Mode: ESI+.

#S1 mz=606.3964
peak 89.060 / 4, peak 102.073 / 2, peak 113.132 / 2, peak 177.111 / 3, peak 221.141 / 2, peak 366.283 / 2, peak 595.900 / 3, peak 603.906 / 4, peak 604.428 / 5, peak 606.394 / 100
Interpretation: By mass alone: 113.132 C8H17+, 89.060 C4H9O2+. Often a marker: 89.060 (polyethylene glycol unit); isomers are possible. It comes off at 7.5 min.

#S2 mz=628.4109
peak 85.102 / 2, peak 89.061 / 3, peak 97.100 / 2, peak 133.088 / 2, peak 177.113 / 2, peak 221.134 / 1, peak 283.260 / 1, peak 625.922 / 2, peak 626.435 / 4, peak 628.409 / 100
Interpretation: Ion formula probably C30H62NO10S+. This scan alone may not settle the call. It comes off at 7.4 min.

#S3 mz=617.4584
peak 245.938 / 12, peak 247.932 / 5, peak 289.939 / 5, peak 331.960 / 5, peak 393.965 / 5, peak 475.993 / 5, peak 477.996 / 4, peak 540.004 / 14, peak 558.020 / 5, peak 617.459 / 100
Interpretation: Ion formula probably C32H66NaO9+. Another ion of the same compound would help confirm this. It comes off at 7.7 min.

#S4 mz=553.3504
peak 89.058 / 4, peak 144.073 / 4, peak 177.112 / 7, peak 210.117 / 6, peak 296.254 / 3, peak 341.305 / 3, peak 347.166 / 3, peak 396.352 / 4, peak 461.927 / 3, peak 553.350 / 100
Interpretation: Ion formula probably C32H50NaO6+. This scan alone may not settle the call. It comes off at 7.9 min.

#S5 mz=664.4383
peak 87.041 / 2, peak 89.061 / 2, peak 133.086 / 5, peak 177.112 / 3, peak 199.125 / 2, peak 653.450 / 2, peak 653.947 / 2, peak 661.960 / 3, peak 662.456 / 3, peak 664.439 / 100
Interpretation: By mass alone: 133.086 C6H13O3+. Often a marker: 133.086 (polyethylene glycol unit); isomers are possible. It comes off at 8.0 min.

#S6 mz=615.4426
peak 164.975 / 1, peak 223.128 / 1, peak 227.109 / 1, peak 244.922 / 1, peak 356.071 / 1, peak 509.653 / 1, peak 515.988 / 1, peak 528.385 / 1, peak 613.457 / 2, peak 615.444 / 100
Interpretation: Composition C32H64NaO9+; not identified further. Another ion of the same compound would help confirm this. It comes off at 7.9 min.

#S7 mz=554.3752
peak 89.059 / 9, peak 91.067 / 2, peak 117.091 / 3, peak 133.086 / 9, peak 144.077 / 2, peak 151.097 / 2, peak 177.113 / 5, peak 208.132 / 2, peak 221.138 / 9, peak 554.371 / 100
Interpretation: By mass alone: 133.086 C6H13O3+, 89.059 C4H9O2+. Often a marker: 133.086 (polyethylene glycol unit), 89.059 (polyethylene glycol unit); isomers are possible. It comes off at 8.0 min.

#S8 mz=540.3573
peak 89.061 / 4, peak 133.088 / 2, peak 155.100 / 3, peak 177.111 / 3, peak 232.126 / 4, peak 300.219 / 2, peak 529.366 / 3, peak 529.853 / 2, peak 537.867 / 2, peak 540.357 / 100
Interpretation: No confident match or formula. It comes off at 7.5 min.

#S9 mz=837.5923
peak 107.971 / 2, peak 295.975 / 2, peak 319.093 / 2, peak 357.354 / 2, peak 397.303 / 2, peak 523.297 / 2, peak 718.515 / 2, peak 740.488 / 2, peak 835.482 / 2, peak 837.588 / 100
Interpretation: Ion formula probably C42H86NaO14+. Another ion of the same compound would help confirm this. It comes off at 7.6 min.

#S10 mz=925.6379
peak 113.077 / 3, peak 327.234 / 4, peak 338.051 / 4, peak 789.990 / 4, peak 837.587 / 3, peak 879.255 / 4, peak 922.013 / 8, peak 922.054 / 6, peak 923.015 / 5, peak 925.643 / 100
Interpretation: Ion formula probably C46H94NaO16+. Another ion of the same compound would help confirm this. It comes off at 7.6 min.

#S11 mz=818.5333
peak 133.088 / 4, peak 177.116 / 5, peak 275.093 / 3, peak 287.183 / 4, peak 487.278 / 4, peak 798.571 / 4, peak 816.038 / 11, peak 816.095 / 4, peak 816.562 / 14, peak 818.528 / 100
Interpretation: Ion formula probably C46H77NO9P+. This scan alone may not settle the call. It comes off at 7.8 min.

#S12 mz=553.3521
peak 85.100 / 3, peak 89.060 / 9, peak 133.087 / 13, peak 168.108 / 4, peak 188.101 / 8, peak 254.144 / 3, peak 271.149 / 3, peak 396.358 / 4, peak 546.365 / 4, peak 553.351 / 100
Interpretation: Ion formula probably C32H50NaO6+. This scan alone may not settle the call. It comes off at 7.8 min.

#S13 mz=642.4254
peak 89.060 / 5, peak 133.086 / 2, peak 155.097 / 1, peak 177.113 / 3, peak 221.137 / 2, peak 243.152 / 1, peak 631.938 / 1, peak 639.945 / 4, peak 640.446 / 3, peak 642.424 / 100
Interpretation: By mass alone: 133.086 C6H13O3+, 89.060 C4H9O2+. Often a marker: 133.086 (polyethylene glycol unit), 89.060 (polyethylene glycol unit); isomers are possible. It comes off at 8.0 min.

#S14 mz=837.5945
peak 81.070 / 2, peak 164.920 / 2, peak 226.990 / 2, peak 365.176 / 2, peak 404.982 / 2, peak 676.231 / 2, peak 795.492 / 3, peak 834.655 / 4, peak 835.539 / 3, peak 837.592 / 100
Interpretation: Ion formula probably C42H86NaO14+. Another ion of the same compound would help confirm this. It comes off at 7.6 min.

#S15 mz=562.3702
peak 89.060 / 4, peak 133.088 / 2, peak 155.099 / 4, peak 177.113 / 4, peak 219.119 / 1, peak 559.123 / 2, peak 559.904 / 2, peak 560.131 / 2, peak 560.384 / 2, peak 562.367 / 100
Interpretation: By mass alone: 89.060 C4H9O2+. Often a marker: 89.060 (polyethylene glycol unit); isomers are possible. It comes off at 7.5 min.

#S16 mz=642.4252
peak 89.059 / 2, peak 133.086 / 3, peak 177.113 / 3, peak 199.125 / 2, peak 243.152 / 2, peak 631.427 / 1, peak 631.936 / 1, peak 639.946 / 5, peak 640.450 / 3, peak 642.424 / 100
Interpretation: By mass alone: 133.086 C6H13O3+, 89.059 C4H9O2+. Often a marker: 133.086 (polyethylene glycol unit), 89.059 (polyethylene glycol unit); isomers are possible. It comes off at 8.0 min.

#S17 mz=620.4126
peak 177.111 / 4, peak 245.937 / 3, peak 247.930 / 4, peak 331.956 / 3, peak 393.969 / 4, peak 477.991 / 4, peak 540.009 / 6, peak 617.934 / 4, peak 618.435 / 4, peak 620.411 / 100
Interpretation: Not annotated. It comes off at 8.0 min.

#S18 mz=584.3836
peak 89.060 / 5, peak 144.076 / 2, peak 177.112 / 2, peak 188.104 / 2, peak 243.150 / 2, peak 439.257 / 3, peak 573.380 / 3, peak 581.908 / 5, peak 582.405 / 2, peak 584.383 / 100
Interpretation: By mass alone: 144.076 C5H10N3O2+, 89.060 C4H9O2+. Often a marker: 89.060 (polyethylene glycol unit); isomers are possible. It comes off at 7.5 min.

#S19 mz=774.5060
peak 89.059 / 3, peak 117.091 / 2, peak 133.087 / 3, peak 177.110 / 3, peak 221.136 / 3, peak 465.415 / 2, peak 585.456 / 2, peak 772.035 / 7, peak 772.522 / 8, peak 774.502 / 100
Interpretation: By mass alone: 117.091 C6H13O2+, 89.059 C4H9O2+. Often a marker: 89.059 (polyethylene glycol unit); isomers are possible. It comes off at 7.9 min.

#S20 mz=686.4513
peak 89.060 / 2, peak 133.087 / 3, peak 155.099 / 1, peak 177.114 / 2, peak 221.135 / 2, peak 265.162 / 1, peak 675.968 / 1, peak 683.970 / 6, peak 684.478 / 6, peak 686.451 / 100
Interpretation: By mass alone: 89.060 C4H9O2+. Often a marker: 89.060 (polyethylene glycol unit); isomers are possible. It comes off at 7.9 min.

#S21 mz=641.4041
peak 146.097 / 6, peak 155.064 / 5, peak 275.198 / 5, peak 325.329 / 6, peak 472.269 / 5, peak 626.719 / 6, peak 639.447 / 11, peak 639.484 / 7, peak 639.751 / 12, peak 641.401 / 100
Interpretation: Ion formula probably C36H58NaO8+. This scan alone may not settle the call. It comes off at 7.7 min.

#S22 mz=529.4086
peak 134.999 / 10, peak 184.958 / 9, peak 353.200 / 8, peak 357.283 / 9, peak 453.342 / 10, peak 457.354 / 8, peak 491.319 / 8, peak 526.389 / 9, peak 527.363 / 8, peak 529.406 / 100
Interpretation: Ion formula probably C28H58NaO7+. Another ion of the same compound would help confirm this. It comes off at 7.6 min.

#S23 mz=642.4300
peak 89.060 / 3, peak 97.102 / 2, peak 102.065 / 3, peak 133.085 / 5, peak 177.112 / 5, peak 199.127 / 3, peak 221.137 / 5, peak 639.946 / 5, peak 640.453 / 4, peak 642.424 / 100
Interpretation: By mass alone: 102.065 C3H8N3O+, 97.102 C7H13+, 89.060 C4H9O2+. Often a marker: 89.060 (polyethylene glycol unit); isomers are possible. It comes off at 8.0 min.

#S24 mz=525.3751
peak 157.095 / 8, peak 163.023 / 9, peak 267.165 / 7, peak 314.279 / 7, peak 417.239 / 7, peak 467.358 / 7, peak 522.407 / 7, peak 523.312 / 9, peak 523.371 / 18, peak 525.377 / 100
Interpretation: Composition C28H54NaO7+; not identified further. This scan alone may not settle the call. It comes off at 7.5 min.

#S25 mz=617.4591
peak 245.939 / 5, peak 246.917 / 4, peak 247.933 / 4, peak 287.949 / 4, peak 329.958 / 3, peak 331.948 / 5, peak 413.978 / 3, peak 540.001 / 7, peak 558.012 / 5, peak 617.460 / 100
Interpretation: Ion formula probably C32H66NaO9+. Another ion of the same compound would help confirm this. It comes off at 7.7 min.

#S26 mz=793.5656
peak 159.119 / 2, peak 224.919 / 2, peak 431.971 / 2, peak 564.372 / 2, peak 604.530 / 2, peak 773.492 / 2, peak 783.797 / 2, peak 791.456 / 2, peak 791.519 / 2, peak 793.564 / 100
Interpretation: Ion formula probably C40H82NaO13+. Another ion of the same compound would help confirm this. It comes off at 7.6 min.

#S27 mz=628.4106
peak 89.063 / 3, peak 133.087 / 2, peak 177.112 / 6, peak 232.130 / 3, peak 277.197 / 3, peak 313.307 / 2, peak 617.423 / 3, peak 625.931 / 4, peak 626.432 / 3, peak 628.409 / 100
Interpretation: Ion formula probably C30H62NO10S+. This scan alone may not settle the call. It comes off at 7.5 min.

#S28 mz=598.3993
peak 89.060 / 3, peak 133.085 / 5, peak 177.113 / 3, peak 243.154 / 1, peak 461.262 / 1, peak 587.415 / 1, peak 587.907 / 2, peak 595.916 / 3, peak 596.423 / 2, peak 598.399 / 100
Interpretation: By mass alone: 89.060 C4H9O2+. Often a marker: 89.060 (polyethylene glycol unit); isomers are possible. It comes off at 8.0 min.

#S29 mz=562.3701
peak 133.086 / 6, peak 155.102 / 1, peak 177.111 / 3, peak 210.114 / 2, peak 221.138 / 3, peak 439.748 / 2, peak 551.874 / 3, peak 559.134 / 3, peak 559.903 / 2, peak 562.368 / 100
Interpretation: By mass alone: 133.086 C6H13O3+. Often a marker: 133.086 (polyethylene glycol unit); isomers are possible. It comes off at 7.5 min.

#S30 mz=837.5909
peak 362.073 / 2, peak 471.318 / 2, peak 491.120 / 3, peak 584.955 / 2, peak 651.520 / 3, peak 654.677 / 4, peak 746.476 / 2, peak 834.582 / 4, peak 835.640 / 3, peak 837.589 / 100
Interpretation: Ion formula probably C42H86NaO14+. Another ion of the same compound would help confirm this. It comes off at 7.6 min.

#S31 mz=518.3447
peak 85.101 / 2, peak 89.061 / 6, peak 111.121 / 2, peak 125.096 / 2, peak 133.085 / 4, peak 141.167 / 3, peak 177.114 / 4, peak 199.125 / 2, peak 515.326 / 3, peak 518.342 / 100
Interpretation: By mass alone: 125.096 C8H13O+, 85.101 C6H13+. It comes off at 7.5 min.

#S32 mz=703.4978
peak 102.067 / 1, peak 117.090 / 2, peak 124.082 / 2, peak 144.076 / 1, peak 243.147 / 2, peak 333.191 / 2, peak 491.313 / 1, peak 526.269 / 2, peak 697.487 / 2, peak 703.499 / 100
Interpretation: Ion formula probably C36H72NaO11+. This scan alone may not settle the call. It comes off at 7.9 min.

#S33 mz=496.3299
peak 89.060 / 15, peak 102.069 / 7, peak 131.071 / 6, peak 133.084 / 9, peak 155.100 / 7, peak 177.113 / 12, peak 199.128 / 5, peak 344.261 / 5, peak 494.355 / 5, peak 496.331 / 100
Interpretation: By mass alone: 131.071 C6H11O3+, 89.060 C4H9O2+. Often a marker: 89.060 (polyethylene glycol unit); isomers are possible. It comes off at 7.5 min.

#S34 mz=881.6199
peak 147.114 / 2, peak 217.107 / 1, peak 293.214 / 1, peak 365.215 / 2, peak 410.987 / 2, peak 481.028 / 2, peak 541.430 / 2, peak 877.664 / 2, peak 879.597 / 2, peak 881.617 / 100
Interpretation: Ion formula probably C44H90NaO15+. Another ion of the same compound would help confirm this. It comes off at 7.6 min.
